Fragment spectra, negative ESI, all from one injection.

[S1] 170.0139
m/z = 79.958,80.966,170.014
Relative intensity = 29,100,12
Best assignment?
Likely inorganic or metal-containing ion. RT = 670 s Collision energy 53.

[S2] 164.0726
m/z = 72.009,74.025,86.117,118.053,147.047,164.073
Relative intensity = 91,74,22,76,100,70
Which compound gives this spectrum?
Neutral losses: NH3 to 147.047. Low-mass fragments fit 72.009 C2H2NO2-. RT = 666 s Collision energy 53.

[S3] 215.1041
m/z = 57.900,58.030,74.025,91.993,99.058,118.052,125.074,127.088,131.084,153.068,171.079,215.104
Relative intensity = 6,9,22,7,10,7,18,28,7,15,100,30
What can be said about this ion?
Low-mass fragments fit 74.025 C2H4NO2-, 58.030 C2H4NO-. Possible markers: 74.025 (glycinate). RT = 670 s Collision energy 53.

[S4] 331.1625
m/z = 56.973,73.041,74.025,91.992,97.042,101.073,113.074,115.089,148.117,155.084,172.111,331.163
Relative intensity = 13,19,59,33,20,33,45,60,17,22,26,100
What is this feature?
Ion C13H23N4O6-, likely [M-H]- of C13H24N4O6; structure open. RT = 667 s Collision energy 53.

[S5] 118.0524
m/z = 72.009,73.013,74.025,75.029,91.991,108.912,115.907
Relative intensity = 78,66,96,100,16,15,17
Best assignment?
Low-mass fragments fit 74.025 C2H4NO2-, 72.009 C2H2NO2-. Possible markers: 74.025 (glycinate). RT = 666 s Collision energy 53.

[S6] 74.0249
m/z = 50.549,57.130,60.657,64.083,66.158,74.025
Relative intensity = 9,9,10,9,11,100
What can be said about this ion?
Ion formula C2H4NO2-; adduct and structure open. Possibly formed in the source. RT = 667 s Collision energy 53.

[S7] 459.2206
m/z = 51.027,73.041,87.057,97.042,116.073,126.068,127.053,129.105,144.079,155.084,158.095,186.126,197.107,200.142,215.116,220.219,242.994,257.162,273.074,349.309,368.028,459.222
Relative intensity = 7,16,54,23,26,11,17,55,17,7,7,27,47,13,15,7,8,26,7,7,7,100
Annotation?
Ion formula probably C18H31N6O8-. RT = 666 s Collision energy 53.
Peaks: 73.041 C2H5N2O- | 87.057 C3H7N2O- | 97.042 C4H5N2O- | 126.068 C5H8N3O- | 197.107 C10H15NO3-• | 257.162 C11H21N4O3- | 273.074 C10H13N2O7- (loss of C8H18N4O) | 459.222 C18H31N6O8- (precursor)

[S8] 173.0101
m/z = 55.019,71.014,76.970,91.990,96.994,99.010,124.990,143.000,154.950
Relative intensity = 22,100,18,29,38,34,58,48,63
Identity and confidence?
Ion C6H5O6-, likely [M-H]- of C6H6O6; structure open. RT = 667 s Collision energy 53.

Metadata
Organism or sample type: Mus musculus
MS platform: Thermo Q Exactive Orbitrap
Study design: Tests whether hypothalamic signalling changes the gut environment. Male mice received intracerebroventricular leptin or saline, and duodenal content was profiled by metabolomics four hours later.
Sample metadata: treatment: intracerebroventricular leptin; dose: 3 µg per mouse; material: duodenum intestinal content; time: 4 h after injection; chromatography: HILIC; Merck SeQuant ZIC-HILIC (150 x 2.1 mm, 5 µm)
Dataset: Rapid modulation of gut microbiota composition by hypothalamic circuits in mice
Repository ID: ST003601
